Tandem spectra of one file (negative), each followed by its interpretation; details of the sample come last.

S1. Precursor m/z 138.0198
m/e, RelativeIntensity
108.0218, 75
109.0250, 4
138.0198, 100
Ion C6H4NO3-, likely [M-H]- of C6H5NO3; structure open. Collision energy 27.5.

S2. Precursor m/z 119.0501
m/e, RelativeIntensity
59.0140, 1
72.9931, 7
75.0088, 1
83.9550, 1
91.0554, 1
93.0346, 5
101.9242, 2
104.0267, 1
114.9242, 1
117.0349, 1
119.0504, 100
Ion C8H7O-, likely [M-H]- of C8H8O; structure open. Collision energy 27.5.

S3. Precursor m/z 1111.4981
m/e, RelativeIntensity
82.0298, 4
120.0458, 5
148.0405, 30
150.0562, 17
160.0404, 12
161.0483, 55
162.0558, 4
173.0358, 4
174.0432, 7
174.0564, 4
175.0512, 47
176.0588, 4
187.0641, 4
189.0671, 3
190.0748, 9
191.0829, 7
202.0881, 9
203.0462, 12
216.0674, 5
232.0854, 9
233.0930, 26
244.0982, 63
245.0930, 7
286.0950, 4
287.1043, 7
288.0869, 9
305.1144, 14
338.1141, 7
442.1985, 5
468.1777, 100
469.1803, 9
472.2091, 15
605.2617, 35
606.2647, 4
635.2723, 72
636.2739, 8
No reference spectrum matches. No formula scored well. Fragments with one fitting formula: 174.0432 C7H4N5O-, 150.0562 C8H8NO2-, 148.0405 C8H6NO2-. Collision energy 27.5.

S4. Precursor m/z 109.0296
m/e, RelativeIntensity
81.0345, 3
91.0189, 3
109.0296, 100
[M-H]- of C6H6O2, probably Catechol, Oc1ccccc1O. Likely class: Phenols. Collision energy 27.5.
Possible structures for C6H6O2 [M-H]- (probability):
- Catechol, Oc1ccccc1O, p=80%
- 2-Cyclohexene-1,4-dione, O=C1C=CC(=O)CC1, p=9%
- something else, p=11%
Peak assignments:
- 109.0296 = C6H5O2- precursor
- 81.0345 = C5H5O- (loss of CO)

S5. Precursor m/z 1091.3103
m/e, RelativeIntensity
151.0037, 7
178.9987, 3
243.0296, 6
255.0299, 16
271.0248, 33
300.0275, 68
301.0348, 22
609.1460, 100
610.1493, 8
Ion C46H59O30-, likely [M+CH3COO]- of C44H56O28; structure open. Collision energy 27.5.

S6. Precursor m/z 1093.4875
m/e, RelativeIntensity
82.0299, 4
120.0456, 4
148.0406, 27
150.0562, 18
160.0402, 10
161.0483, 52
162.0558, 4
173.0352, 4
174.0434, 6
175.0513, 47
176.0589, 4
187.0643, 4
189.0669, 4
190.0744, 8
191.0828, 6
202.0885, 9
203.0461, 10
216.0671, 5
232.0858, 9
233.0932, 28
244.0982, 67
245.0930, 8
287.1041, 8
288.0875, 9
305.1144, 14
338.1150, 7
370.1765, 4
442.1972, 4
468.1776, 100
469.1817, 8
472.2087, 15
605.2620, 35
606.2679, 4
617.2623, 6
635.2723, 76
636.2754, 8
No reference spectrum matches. No formula scored well. Fragments with one fitting formula: 150.0562 C8H8NO2-, 148.0406 C8H6NO2-. Collision energy 27.5.

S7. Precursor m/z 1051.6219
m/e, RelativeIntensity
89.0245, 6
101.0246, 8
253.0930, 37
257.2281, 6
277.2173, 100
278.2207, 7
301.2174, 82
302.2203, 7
Best ion formula, uncertain: C56H91O18-. Collision energy 27.5.
Peak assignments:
- 301.2174 = C20H29O2-
- 277.2173 = C18H29O2-
- 257.2281 = C19H29-
- 253.0930 = C9H17O8-
- 101.0246 = C4H5O3-
- 89.0245 = C3H5O3-

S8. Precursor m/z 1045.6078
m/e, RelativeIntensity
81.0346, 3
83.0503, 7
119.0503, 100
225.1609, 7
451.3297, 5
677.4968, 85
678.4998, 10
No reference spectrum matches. No formula scored well. Fragments with one fitting formula: 119.0503 C8H7O-, 83.0503 C5H7O-. Collision energy 27.5.

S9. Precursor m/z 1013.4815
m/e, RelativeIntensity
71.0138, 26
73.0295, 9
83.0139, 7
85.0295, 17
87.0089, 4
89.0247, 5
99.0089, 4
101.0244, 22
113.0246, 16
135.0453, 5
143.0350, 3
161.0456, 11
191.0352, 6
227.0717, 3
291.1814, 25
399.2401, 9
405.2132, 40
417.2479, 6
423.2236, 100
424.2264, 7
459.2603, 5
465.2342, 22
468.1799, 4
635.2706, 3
Best ion formula, uncertain: C46H77O24-. Collision energy 27.5.
Peak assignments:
- 465.2342 = C21H37O11-
- 459.2603 = C23H39O9-
- 423.2236 = C19H35O10-
- 405.2132 = C19H33O9-
- 399.2401 = C21H35O7-
- 291.1814 = C14H27O6-
- 191.0352 = C10H7O4-
- 161.0456 = C6H9O5-
- 135.0453 = C8H7O2-
- 113.0246 = C5H5O3-
- 101.0244 = C4H5O3-
- 89.0247 = C3H5O3-
- 85.0295 = C4H5O2-
- 83.0139 = C4H3O2-
- 73.0295 = C3H5O2-
- 71.0138 = C3H3O2-

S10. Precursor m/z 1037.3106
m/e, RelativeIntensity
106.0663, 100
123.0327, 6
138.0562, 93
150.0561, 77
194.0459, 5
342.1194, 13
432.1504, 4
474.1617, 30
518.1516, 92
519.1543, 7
The ion at 518.1516 would be the monomer if this is a proton-bound dimer. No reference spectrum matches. No formula scored well. Fragments with one fitting formula: 150.0561 C8H8NO2-, 138.0562 C7H8NO2-, 106.0663 C7H8N-. Collision energy 27.5.

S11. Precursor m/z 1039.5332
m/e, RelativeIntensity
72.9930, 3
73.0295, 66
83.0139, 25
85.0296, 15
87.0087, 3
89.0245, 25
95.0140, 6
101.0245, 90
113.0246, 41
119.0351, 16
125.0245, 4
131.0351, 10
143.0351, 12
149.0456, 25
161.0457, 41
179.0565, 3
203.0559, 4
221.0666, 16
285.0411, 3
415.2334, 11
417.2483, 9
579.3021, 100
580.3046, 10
Best ion formula, uncertain: C49H83O23-. Collision energy 27.5.
Peak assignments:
- 221.0666 = C8H13O7-
- 161.0457 = C6H9O5-
- 149.0456 = C5H9O5-
- 143.0351 = C6H7O4-
- 131.0351 = C5H7O4-
- 125.0245 = C6H5O3-
- 119.0351 = C4H7O4-
- 113.0246 = C5H5O3-
- 101.0245 = C4H5O3-
- 95.0140 = C5H3O2-
- 89.0245 = C3H5O3-
- 85.0296 = C4H5O2-
- 83.0139 = C4H3O2-
- 73.0295 = C3H5O2-

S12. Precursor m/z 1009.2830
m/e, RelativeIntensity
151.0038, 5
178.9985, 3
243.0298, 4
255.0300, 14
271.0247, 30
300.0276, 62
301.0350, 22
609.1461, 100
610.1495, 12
Best ion formula, uncertain: C45H53O26-. Collision energy 27.5.

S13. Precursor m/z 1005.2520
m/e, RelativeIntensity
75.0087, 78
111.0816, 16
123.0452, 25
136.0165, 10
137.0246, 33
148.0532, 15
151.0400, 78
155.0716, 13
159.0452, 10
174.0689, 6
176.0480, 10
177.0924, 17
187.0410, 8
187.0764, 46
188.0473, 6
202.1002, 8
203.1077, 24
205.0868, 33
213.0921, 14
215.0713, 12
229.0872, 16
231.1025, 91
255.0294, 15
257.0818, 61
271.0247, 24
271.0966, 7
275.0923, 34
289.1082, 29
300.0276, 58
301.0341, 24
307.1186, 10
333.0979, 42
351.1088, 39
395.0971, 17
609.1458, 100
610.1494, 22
Best ion formula, uncertain: C45H49O26-. Collision energy 27.5.
Peak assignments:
- 351.1088 = C17H19O8-
- 300.0276 = C15H8O7-•
- 289.1082 = C16H17O5-
- 257.0818 = C15H13O4-
- 231.1025 = C14H15O3-
- 229.0872 = C14H13O3-
- 215.0713 = C13H11O3-
- 213.0921 = C14H13O2-
- 205.0868 = C12H13O3-
- 203.1077 = C13H15O2-
- 187.0764 = C12H11O2-
- 187.0410 = C11H7O3-
- 177.0924 = C11H13O2-
- 176.0480 = C10H8O3-•
- 159.0452 = C10H7O2-
- 155.0716 = C8H11O3-
- 151.0400 = C8H7O3-
- 148.0532 = C9H8O2-•
- 137.0246 = C7H5O3-
- 136.0165 = C7H4O3-•
- 123.0452 = C7H7O2-
- 111.0816 = C7H11O-
- 75.0087 = C2H3O3-

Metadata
Species named by the depositors: Nephrolepis auriculata
MS platform: Q Exactive
Dataset: Reference metabolome of Nephrolepis auriculata, several tissues, redundant spectra removed
